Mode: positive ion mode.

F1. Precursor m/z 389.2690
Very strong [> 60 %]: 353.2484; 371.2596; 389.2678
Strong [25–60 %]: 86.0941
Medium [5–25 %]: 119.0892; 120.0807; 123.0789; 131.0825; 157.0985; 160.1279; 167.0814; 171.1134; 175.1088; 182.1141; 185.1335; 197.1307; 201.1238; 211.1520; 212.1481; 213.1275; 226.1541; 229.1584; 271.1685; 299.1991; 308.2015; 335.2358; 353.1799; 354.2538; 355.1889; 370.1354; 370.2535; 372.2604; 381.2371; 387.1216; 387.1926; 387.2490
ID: Precursor loses 3 H2O to 335.2358. Fragments with one fitting formula: 120.0807 C8H10N+. Elutes at 234 s.

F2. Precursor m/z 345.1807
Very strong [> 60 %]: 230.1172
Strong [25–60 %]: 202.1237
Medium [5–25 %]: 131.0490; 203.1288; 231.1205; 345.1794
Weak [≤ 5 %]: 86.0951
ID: Ion C19H25N2O4+, likely [M+H]+ of C19H24N2O4; structure open. This scan alone may not settle the call. Estimated probability 0.84. Elutes at 237 s.
Peak formulas, by exact mass: m/z 345.1794 C19H25N2O4+ (precursor); m/z 230.1172 C14H16NO2+; m/z 131.0490 C9H7O+; m/z 86.0951 C5H12N+

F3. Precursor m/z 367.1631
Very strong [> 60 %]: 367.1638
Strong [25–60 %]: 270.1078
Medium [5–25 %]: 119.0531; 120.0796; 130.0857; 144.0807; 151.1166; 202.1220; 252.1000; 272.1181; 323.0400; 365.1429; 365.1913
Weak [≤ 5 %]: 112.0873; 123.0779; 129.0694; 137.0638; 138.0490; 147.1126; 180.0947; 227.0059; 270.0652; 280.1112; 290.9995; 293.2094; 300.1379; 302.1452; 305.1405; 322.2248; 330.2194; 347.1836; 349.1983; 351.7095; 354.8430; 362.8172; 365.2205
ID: Fragments with one fitting formula: 147.1126 C6H15N2O2+, 144.0807 C10H10N+, 130.0857 C6H12NO2+, 129.0694 C10H9+, 120.0796 C8H10N+. Elutes at 238 s.

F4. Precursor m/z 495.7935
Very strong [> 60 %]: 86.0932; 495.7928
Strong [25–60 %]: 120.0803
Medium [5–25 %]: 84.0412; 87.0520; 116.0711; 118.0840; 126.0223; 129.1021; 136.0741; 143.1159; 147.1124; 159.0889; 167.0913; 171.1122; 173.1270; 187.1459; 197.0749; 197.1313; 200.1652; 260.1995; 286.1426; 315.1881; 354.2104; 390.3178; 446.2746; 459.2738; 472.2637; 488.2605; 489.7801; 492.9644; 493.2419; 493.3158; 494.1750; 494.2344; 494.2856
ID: Fragments with one fitting formula: 171.1122 C8H15N2O2+, 147.1124 C6H15N2O2+, 129.1021 C6H13N2O+, 120.0803 C8H10N+. Elutes at 238 s.

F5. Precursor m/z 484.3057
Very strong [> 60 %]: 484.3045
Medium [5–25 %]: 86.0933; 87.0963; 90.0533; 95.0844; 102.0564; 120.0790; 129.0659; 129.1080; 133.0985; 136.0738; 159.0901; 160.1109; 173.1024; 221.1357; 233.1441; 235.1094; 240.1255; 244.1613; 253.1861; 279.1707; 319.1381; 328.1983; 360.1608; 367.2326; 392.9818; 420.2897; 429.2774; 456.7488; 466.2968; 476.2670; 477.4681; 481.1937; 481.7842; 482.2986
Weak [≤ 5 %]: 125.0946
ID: Fragments with one fitting formula: 173.1024 C6H13N4O2+, 160.1109 C11H14N+, 95.0844 C7H11+. Elutes at 241 s.

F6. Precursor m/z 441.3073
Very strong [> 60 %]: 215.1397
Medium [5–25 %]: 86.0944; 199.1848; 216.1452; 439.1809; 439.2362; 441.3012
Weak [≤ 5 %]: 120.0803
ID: Tentative composition C22H41N4O5+. This scan alone may not settle the call. Elutes at 241 s.

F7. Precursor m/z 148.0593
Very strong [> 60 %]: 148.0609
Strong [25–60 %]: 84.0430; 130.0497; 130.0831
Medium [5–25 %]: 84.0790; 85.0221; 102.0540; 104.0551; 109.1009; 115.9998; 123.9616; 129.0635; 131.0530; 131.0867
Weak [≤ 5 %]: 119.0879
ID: Precursor loses CH2O2 to 102.0540, CH2O2 + H2O to 84.0430. Fragments with one fitting formula: 130.0497 C5H8NO3+, 102.0540 C4H8NO2+. Elutes at 244 s.

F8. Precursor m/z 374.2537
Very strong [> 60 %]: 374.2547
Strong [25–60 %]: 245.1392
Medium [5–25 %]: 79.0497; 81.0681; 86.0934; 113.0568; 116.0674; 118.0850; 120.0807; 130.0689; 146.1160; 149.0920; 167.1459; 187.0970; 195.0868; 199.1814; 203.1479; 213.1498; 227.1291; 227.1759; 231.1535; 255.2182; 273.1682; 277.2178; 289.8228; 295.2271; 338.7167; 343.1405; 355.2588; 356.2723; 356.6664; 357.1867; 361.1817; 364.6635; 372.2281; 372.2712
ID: Fragments with one fitting formula: 120.0807 C8H10N+, 118.0850 C5H12NO2+. Elutes at 246 s.

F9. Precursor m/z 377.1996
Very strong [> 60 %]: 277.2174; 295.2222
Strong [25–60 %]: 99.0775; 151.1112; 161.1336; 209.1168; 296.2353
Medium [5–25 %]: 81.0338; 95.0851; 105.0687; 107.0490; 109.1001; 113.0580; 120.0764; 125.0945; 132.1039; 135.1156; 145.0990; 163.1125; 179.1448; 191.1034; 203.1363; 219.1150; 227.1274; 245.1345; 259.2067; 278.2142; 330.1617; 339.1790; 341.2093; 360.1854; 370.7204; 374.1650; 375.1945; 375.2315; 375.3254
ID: Fragments with one fitting formula: 151.1112 C10H15O+, 135.1156 C10H15+, 109.1001 C8H13+, 107.0490 C7H7O+, 105.0687 C8H9+, 95.0851 C7H11+, 81.0338 C5H5O+. Elutes at 250 s.

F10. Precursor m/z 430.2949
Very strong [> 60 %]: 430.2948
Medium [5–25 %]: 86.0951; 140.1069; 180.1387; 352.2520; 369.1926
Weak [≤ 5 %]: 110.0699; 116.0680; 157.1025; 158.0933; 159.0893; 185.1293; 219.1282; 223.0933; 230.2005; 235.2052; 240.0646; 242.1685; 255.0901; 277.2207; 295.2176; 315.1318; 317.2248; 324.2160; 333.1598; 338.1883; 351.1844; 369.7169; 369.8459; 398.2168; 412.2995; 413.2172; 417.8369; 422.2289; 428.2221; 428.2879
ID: Tentative composition C26H40NO4+. This scan alone may not settle the call. Elutes at 250 s.

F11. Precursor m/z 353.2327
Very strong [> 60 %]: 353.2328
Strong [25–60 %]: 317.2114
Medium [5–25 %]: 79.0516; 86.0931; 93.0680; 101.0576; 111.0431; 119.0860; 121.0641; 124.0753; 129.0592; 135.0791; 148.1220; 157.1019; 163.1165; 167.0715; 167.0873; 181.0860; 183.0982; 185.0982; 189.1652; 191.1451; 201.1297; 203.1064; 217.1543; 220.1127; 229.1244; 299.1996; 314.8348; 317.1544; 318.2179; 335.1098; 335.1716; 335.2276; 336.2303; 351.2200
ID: Precursor loses 3 H2O to 299.1996. Fragments with one fitting formula: 124.0753 C7H10NO+, 121.0641 C8H9O+. Elutes at 252 s.

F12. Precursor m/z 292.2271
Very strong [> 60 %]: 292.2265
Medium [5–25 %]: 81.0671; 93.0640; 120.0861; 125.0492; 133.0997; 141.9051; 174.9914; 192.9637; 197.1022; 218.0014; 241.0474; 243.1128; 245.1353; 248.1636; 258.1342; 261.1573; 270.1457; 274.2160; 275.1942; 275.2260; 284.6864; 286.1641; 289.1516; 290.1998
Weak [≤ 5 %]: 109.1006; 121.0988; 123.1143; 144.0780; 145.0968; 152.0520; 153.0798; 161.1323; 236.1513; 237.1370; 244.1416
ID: Ion formula C18H30NO2+; adduct and structure open. Elutes at 258 s.

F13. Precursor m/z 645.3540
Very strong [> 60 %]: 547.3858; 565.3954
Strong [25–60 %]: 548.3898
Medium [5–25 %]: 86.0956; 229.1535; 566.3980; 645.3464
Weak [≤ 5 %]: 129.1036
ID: Ion C30H53N4O9S+, likely [M+H]+ of C30H52N4O9S; structure open. Elutes at 259 s.

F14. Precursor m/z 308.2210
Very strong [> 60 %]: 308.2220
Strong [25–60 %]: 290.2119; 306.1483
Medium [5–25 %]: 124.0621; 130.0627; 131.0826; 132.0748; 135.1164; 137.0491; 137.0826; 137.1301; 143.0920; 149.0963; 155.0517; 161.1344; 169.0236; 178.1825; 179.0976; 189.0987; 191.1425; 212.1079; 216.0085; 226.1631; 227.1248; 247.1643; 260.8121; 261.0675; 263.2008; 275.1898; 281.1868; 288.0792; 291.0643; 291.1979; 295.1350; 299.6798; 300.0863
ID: Ion formula C18H30NO3+; adduct and structure open. This scan alone may not settle the call. Some main peaks are unassigned, so the spectrum may be mixed. Elutes at 260 s.

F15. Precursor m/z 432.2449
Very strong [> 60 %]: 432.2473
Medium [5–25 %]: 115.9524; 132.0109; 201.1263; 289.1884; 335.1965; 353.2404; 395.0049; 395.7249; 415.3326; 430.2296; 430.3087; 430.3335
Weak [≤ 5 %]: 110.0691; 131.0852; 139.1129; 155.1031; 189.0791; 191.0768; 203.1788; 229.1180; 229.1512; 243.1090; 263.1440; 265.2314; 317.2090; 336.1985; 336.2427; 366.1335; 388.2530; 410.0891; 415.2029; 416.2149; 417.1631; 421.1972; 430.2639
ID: Precursor loses CO2 to 388.2530. Fragments with one fitting formula: 131.0852 C10H11+. Elutes at 267 s.

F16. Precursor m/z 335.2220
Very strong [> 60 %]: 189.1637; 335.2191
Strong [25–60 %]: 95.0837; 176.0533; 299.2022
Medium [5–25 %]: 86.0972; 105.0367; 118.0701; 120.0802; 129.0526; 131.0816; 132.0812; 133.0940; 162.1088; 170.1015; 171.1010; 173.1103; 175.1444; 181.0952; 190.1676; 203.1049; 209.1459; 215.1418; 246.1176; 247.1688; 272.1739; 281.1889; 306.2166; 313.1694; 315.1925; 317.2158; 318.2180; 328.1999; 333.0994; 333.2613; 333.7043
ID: Precursor loses 3 H2O to 281.1889, C6H10O4 to 189.1637. Fragments with one fitting formula: 171.1010 C9H15O3+, 120.0802 C8H10N+. Elutes at 269 s.

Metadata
Source: Mus musculus
Acquired on: maXis
Preparation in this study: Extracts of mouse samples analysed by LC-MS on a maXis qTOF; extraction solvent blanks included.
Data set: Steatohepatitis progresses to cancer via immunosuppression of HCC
Tags: HCC, NAFLD, NASH
